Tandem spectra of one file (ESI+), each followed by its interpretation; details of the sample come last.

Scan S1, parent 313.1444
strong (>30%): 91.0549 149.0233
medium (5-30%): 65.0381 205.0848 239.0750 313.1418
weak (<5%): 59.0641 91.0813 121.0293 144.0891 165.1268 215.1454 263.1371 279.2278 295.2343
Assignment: [M+H]+ of C19H20O4; probably Benzyl butyl phthalate, CCCCOC(=O)c1ccccc1C(=O)OCc1ccccc1 or a near isomer. Likely class: Benzene and substituted derivatives. Confidence 0.81. Retention time: 67 s.
Ranked candidates for C19H20O4 [M+H]+: Benzyl butyl phthalate, CCCCOC(=O)c1ccccc1C(=O)OCc1ccccc1, p=46%; other, p=54%
Peaks: 65.0381 = C5H5+; 91.0549 = C7H7+; 149.0233 = C8H5O3+; 313.1418 = precursor

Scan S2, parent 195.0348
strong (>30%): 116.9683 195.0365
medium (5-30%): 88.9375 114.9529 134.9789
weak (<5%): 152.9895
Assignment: Likely inorganic or metal-containing ion. Confidence 0.80. Retention time: 59 s.

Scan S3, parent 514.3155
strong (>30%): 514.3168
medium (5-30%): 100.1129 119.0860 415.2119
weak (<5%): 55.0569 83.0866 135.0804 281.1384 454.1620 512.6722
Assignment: Candidate ion formulas, none certain: C30H44NO6+ 0.52. If C30H44NO6+: peaks explained: 415.2119 C24H31O6+, 281.1384 C15H21O5+, 135.0804 C9H11O+, 119.0860 C9H11+, 100.1129 C6H14N+, 83.0866 C6H11+. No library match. Retention time: 47 s.

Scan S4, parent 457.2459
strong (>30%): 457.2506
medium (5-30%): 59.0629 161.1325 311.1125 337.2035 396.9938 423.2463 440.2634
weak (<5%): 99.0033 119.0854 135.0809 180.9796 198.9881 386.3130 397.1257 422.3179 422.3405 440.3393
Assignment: By mass alone: 161.1325 C12H17+, 119.0854 C9H11+. Formula: undetermined. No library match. Retention time: 60 s.

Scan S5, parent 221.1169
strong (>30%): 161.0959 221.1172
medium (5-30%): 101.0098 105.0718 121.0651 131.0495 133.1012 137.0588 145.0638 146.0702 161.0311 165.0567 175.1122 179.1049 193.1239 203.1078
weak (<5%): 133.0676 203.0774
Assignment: Ion C13H17O3+, likely [M+H]+ of C13H16O3; structure open. A better scan would help confirm this. Confidence 0.75. Retention time: 64 s.
Peaks: 121.0651 = C8H9O+; 131.0495 = C9H7O+ (C4H10O2 lost); 133.1012 = C10H13+ (C3H4O3 lost); 161.0959 = C11H13O+ (C2H4O2 lost); 175.1122 = C12H15O+ (CH2O2 lost); 193.1239 = C12H17O2+ (CO lost); 203.1078 = C13H15O2+ (H2O lost); 221.1172 = precursor

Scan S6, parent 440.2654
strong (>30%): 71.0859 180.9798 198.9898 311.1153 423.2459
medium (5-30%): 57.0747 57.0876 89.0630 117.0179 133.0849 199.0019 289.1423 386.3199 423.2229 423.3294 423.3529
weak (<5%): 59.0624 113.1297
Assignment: Ion formula probably C20H42NO7S+. A better scan would help confirm this. Confidence 0.59. Retention time: 60 s.
Ranked candidates for C20H38O7S [M+NH4]+: Docusate, CCCCC(CC)COC(=O)CC(C(=O)OCC(CC)CCCC)S(=O)(=O)O, p=21%; 1,4-bis(2-methylheptoxy)-1,4-dioxobutane-2-sulfonic acid, CCCCCC(C)COC(=O)CC(C(=O)OCC(C)CCCCC)S(=O)(=O)O, p=6%; 1,4-dioctoxy-1,4-dioxobutane-2-sulfonic acid, CCCCCCCCOC(=O)CC(C(=O)OCCCCCCCC)S(=O)(=O)O, p=5%; CCCCCC(CC)OC(=O)CC(C(=O)OCC(CC)CCCC)S(=O)(=O)O, p=3%; other, p=65%
Peaks: 71.0859 = C5H11+; 117.0179 = C4H5O4+; 180.9798 = C4H5O6S+; 311.1153 = C12H23O7S+

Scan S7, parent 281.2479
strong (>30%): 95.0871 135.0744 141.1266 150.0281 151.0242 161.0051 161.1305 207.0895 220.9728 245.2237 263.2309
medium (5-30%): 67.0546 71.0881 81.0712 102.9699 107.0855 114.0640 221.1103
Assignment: Ion formula probably C18H33O2+. Retention time: 67 s.

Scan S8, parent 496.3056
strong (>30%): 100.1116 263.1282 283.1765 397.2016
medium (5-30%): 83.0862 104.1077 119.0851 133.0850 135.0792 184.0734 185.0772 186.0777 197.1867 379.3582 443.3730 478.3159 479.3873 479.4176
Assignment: By mass alone: 104.1077 C5H14NO+, 100.1116 C6H14N+, 83.0862 C6H11+. Formula: undetermined. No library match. Retention time: 71 s.

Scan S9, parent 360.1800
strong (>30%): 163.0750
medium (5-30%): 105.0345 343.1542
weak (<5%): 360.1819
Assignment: [M+NH4]+ of C20H22O5; a weak lead is Di(propylene glycol) dibenzoate, CC(COCC(C)OC(=O)c1ccccc1)OC(=O)c1ccccc1 or something close to it. Confidence 0.64. Retention time: 59 s.
Ranked candidates for C20H22O5 [M+NH4]+: Di(propylene glycol) dibenzoate, CC(COCC(C)OC(=O)c1ccccc1)OC(=O)c1ccccc1, p=29%; 2-(2-benzoyloxypropoxy)propyl benzoate, CC(COC(=O)c1ccccc1)OCC(C)OC(=O)c1ccccc1, p=10%; 2-(1-benzoyloxypropan-2-yloxy)propyl benzoate, CC(COC(=O)c1ccccc1)OC(C)COC(=O)c1ccccc1, p=8%; 3-(3-benzoyloxypropoxy)propyl benzoate, O=C(OCCCOCCCOC(=O)c1ccccc1)c1ccccc1, p=7%; other, p=46%
Peaks: 105.0345 = C7H5O+; 163.0750 = C10H11O2+; 343.1542 = C20H23O5+ (NH3 lost); 360.1819 = precursor

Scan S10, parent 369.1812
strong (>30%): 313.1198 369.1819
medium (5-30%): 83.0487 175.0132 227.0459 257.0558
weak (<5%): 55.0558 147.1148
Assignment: Ion formula probably C21H25N2O4+. Confidence 0.73. Retention time: 51 s.
Peaks: 83.0487 = C5H7O+; 227.0459 = C12H7N2O3+; 257.0558 = C13H9N2O4+; 313.1198 = C17H17N2O4+ (C4H8 lost); 369.1819 = precursor

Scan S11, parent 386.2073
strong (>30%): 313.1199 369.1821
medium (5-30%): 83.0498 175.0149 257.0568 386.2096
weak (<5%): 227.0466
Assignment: Ion formula probably C19H33NO5P+. Confidence 0.57. Retention time: 52 s.
Peaks: 83.0498 = C5H7O+; 175.0149 = C6H8O4P+; 257.0568 = C11H14O5P+; 313.1199 = C15H22O5P+ (C4H11N lost); 369.1821 = C19H30O5P+ (NH3 lost); 386.2096 = precursor

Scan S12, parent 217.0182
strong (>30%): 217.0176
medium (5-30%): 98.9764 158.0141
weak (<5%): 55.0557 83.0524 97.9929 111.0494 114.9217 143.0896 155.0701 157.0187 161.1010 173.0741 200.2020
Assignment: Likely iron adduct ion: FeC10H11NO+. Confidence 0.55. Retention time: 67 s.

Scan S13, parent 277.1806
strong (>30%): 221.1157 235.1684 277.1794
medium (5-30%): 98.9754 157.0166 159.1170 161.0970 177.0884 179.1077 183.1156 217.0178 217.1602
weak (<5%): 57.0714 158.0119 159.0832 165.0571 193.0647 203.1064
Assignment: The ion is C17H25O3+. A better scan would help confirm this. Confidence 0.95. Retention time: 65 s.
Peaks: 159.1170 = C12H15+; 161.0970 = C11H13O+; 179.1077 = C11H15O2+ (C6H10O lost); 203.1064 = C13H15O2+ (C4H10O lost); 217.1602 = C15H21O+ (C2H4O2 lost); 235.1684 = C15H23O2+ (C2H2O lost); 277.1794 = precursor

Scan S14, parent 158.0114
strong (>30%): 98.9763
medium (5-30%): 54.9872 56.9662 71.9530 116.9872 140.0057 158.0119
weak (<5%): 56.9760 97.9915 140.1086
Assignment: Likely inorganic or metal-containing ion. Confidence 0.80. Retention time: 66 s.

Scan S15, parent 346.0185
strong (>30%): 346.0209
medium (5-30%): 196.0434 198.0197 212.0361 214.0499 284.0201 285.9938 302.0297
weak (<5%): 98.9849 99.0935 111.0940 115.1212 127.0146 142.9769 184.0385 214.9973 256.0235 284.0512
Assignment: Likely metal adduct ion. Confidence 0.65. Retention time: 70 s.

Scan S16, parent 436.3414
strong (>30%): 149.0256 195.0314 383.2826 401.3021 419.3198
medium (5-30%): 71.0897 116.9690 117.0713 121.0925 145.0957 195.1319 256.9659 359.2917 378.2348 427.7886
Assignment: Ion formula probably C26H46NO4+. A better scan would help confirm this. Retention time: 60 s.

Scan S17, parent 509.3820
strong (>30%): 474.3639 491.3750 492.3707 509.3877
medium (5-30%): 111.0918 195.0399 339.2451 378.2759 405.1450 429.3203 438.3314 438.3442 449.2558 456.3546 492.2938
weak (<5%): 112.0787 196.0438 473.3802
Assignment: Mass differences fit H2O to 491.3750. By mass alone: 111.0918 C6H11N2+. Formula: undetermined. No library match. Retention time: 61 s.

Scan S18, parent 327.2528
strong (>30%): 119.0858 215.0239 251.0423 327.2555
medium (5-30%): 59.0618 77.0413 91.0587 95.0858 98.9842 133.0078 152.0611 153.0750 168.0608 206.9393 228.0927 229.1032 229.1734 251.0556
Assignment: Ion formula probably C19H35O4+. This spectrum alone may not be enough to confirm it. Retention time: 70 s.

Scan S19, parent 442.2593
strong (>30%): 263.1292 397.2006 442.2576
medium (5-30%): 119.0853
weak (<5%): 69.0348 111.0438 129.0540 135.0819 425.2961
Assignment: Mass differences fit C2H7N to 397.2006. Candidate ion formulas, none certain: C26H36NO5+ 0.77. If C26H36NO5+: main product ions: 397.2006 C24H29O5+, 263.1292 C15H19O4+, 129.0540 C6H9O3+, 119.0853 C9H11+. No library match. Retention time: 67 s.

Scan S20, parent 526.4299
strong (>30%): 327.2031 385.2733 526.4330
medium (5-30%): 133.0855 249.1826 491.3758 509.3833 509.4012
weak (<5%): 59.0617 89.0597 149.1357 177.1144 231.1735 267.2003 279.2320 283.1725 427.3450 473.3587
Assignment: The ion is C27H60NO8+. A better scan would help confirm this. Retention time: 71 s.

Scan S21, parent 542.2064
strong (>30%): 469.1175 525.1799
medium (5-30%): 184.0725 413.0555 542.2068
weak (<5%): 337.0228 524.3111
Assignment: Mass differences fit NH3 to 525.1799. Candidate ion formulas, none certain: C25H36NO10S+ 0.08. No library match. Retention time: 58 s.

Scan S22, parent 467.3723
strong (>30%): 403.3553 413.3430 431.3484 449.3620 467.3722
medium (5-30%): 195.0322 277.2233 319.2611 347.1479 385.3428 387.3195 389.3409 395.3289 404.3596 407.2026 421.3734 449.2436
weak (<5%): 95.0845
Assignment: Ion formula probably C28H51O5+. A better scan would help confirm this. Retention time: 66 s.

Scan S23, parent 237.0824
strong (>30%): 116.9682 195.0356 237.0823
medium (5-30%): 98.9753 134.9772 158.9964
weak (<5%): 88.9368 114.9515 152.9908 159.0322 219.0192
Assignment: Likely calcium adduct ion: CaC8H21O3S+. Confidence 0.93. Retention time: 69 s.

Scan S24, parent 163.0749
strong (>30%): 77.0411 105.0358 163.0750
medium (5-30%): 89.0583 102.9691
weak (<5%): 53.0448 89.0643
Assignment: Ion formula probably C10H11O2+. A better scan would help confirm this. Retention time: 59 s.

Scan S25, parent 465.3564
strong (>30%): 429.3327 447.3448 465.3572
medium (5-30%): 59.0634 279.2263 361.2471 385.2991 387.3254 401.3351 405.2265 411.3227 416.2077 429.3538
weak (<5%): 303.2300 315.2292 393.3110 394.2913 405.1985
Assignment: Ion formula probably C28H49O5+. A better scan would help confirm this. Retention time: 53 s.

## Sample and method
Species: Homo sapiens
Clinical group: bipolar disorder (type I)
Method: positive mode QTOF
Material: fasted plasma
Study: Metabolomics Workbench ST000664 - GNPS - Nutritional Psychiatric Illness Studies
